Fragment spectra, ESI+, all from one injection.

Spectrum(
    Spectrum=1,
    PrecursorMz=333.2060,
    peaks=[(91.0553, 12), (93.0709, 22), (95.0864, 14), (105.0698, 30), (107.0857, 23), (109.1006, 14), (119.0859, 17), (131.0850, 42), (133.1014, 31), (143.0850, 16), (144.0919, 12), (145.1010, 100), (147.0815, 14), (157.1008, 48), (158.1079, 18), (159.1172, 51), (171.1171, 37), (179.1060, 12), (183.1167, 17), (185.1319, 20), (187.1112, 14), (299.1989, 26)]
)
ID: Ion C20H29O4+, likely [M+H]+ of C20H28O4; structure open. (p = 0.82). Retention 331 s.
Structure candidates for C20H28O4 [M+H]+, most likely first: C=C1CCC=C(C)CC2OC(=O)C(=C)C2CC=C(C)CCC1OO: 0.06; CC(C)c1ccc2c(c1)C(OO)CC1C(C)(C(=O)O)CCCC21C: 0.04; other: 0.90
Peak formulas, by exact mass: 91.0553 = C7H7+; 93.0709 = C7H9+; 95.0864 = C7H11+; 105.0698 = C8H9+; 107.0857 = C8H11+; 109.1006 = C8H13+; 119.0859 = C9H11+; 131.0850 = C10H11+; 133.1014 = C10H13+; 143.0850 = C11H11+; 145.1010 = C11H13+; 147.0815 = C10H11O+; 157.1008 = C12H13+; 159.1172 = C12H15+; 171.1171 = C13H15+; 179.1060 = C11H15O2+; 183.1167 = C14H15+; 185.1319 = C14H17+; 187.1112 = C13H15O+

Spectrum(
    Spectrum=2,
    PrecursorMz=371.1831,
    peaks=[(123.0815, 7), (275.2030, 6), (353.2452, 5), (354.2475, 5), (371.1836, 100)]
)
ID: The ion is C20H28NaO5+. This ion alone may not settle the call. Retention 334 s.

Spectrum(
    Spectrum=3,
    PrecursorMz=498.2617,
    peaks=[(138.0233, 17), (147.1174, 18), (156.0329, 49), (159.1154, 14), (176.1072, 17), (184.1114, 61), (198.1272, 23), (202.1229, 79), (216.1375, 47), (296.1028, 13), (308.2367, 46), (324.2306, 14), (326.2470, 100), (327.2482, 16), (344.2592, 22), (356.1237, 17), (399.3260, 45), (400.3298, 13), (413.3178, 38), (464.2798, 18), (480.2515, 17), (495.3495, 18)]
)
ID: Losses from the precursor: H2O to 480.2515. Small ions: 147.1174 C11H15+. Retention 359 s.

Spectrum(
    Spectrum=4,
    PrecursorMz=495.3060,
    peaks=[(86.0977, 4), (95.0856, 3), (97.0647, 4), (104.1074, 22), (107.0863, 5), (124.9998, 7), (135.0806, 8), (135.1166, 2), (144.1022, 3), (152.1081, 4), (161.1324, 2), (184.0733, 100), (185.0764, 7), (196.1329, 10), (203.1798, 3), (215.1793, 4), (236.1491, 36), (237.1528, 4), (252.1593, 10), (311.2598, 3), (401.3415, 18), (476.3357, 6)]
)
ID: Small ions: 135.0806 C9H11O+, 104.1074 C5H14NO+. Retention 373 s.

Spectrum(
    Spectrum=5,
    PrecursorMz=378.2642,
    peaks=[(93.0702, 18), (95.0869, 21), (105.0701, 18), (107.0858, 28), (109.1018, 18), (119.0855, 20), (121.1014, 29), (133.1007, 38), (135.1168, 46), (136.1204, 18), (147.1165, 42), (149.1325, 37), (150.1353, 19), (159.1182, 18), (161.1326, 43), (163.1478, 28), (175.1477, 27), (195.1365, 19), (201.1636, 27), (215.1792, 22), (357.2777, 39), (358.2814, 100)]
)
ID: Ion C22H36NO4+, likely [M+NH4]+ of C22H32O4; structure open. (p = 0.75). Retention 378 s.
Peak formulas, by exact mass: 93.0702 = C7H9+; 105.0701 = C8H9+; 107.0858 = C8H11+; 109.1018 = C8H13+; 119.0855 = C9H11+; 121.1014 = C9H13+; 133.1007 = C10H13+; 135.1168 = C10H15+; 147.1165 = C11H15+; 149.1325 = C11H17+; 161.1326 = C12H17+; 163.1478 = C12H19+; 175.1477 = C13H19+; 201.1636 = C15H21+; 215.1792 = C16H23+

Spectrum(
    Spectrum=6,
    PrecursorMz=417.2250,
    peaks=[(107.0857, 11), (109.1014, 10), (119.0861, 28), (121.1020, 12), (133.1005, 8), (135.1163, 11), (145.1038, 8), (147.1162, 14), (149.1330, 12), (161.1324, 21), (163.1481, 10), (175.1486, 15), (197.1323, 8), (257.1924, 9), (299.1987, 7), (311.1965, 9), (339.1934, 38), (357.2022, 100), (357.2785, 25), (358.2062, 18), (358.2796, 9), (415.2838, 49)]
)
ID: Ion C22H34NaO6+, likely [M+Na]+ of C22H34O6; structure open. Retention 382 s.

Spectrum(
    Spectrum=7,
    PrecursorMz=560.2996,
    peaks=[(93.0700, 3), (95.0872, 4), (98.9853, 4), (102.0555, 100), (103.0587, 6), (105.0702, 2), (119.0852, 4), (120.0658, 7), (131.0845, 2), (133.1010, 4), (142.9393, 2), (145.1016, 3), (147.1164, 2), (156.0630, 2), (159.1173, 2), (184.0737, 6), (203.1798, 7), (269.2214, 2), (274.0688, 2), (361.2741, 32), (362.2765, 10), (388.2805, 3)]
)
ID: Ion C27H47NO9P+, likely [M+H]+ of C27H46NO9P; structure open. (p = 0.85). Retention 392 s.
Structure candidates for C27H46NO9P [M+H]+, most likely first: CCCCCC=CCC=CCC=CCC=CCCCC(=O)OC(CO)COP(=O)(O)OCCNCC(=O)O (in silico): 0.05; CCCCCC=CCC=CCC=CCC=CCCCC(=O)OC(CO)COP(=O)(O)OCC(N)C(=O)OC (in silico): 0.05; other: 0.90
Peak formulas, by exact mass: 102.0555 = C4H8NO2+; 120.0658 = C4H10NO3+; 184.0737 = C5H15NO4P+; 203.1798 = C15H23+; 361.2741 = C23H37O3+

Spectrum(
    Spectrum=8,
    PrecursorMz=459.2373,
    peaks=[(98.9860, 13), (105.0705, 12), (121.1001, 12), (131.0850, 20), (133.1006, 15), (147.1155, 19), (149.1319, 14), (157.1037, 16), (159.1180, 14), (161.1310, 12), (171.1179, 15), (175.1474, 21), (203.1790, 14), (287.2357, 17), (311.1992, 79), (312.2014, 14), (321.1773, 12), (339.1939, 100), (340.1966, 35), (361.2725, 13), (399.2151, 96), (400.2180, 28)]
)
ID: The ion is C26H35O7+. Retention 424 s.

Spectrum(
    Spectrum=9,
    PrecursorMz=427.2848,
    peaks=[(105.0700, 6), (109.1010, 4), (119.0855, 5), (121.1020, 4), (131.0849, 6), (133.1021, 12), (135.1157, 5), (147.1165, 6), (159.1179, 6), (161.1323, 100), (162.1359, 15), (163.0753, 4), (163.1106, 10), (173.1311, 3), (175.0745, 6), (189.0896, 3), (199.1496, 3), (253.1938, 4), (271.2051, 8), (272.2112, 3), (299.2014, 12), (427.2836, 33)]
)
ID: Small ions: 161.1323 C12H17+, 147.1165 C11H15+, 119.0855 C9H11+, 105.0700 C8H9+. Retention 436 s.

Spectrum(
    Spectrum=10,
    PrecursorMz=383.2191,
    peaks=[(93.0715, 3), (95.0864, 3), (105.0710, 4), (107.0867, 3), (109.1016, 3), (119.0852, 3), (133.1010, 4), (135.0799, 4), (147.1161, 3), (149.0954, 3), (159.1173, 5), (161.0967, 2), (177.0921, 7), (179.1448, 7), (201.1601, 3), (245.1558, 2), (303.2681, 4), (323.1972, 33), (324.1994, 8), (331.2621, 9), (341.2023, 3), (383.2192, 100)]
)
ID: The ion is C22H32NaO4+. A better scan would help confirm this. Retention 440 s.

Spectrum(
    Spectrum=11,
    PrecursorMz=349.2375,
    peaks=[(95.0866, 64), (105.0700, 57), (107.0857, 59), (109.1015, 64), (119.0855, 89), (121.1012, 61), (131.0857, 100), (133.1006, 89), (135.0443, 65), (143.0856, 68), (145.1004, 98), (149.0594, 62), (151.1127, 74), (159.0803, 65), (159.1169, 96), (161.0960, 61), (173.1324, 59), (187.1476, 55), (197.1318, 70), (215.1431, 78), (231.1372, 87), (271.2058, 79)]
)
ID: Ion C21H33O4+, likely [M+H]+ of C21H32O4; structure open. (p = 0.82). Retention 443 s.
Peak formulas, by exact mass: 95.0866 = C7H11+; 105.0700 = C8H9+; 107.0857 = C8H11+; 109.1015 = C8H13+; 119.0855 = C9H11+; 121.1012 = C9H13+; 131.0857 = C10H11+; 133.1006 = C10H13+; 135.0443 = C8H7O2+; 143.0856 = C11H11+; 145.1004 = C11H13+; 149.0594 = C9H9O2+; 151.1127 = C10H15O+; 159.0803 = C11H11O+; 159.1169 = C12H15+; 161.0960 = C11H13O+; 173.1324 = C13H17+; 187.1476 = C14H19+; 215.1431 = C15H19O+; 231.1372 = C15H19O2+; 271.2058 = C19H27O+ loss of C2H6O3

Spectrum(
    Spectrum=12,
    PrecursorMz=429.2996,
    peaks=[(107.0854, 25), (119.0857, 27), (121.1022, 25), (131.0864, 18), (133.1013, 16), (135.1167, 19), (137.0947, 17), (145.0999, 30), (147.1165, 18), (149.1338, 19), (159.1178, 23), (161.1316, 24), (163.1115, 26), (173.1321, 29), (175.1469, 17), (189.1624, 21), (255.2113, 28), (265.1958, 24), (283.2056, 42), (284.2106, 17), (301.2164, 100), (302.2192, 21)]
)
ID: Small ions: 173.1321 C13H17+, 163.1115 C11H15O+, 147.1165 C11H15+, 135.1167 C10H15+, 133.1013 C10H13+, 119.0857 C9H11+, 107.0854 C8H11+. Retention 445 s.

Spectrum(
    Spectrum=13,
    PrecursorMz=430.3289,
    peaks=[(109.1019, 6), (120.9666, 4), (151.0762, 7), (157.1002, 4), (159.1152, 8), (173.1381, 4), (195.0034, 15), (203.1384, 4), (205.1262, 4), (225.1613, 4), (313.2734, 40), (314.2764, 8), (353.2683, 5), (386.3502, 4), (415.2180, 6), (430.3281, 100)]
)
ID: Ion C25H45NNaO3+, likely [M+Na]+ of C25H45NO3; structure open. This ion alone may not settle the call. (p = 0.72). Retention 453 s.
Peak formulas, by exact mass: 109.1019 = C8H13+; 151.0762 = C9H11O2+; 313.2734 = C19H37O3+; 430.3281 = C25H45NNaO3+ precursor

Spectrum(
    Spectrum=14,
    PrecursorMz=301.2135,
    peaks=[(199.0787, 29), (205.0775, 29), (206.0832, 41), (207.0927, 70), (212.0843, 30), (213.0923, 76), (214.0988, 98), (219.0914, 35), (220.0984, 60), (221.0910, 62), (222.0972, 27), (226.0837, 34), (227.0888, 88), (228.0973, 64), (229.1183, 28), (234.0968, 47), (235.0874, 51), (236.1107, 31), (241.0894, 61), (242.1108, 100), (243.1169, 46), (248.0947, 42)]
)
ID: The ion is C18H30NaO2+. This ion alone may not settle the call. Some main peaks are unassigned, so the spectrum may be mixed. Retention 466 s.

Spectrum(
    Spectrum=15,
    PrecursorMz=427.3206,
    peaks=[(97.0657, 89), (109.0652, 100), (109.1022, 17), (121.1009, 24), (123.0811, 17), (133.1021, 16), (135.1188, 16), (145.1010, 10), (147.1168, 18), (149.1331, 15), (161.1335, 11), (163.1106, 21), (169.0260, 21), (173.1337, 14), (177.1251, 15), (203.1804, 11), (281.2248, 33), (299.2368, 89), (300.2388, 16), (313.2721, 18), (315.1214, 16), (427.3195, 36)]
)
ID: Small ions: 149.1331 C11H17+, 147.1168 C11H15+, 145.1010 C11H13+, 123.0811 C8H11O+, 121.1009 C9H13+, 109.0652 C7H9O+. Retention 494 s.

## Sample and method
Source: Kyphosus vaigiensis
MS platform: maXis
Preparation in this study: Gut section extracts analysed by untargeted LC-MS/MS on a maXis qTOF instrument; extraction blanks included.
Treatment: wild diet
Setting: wild-caught
Material: gut (foregut or midgut)
Study: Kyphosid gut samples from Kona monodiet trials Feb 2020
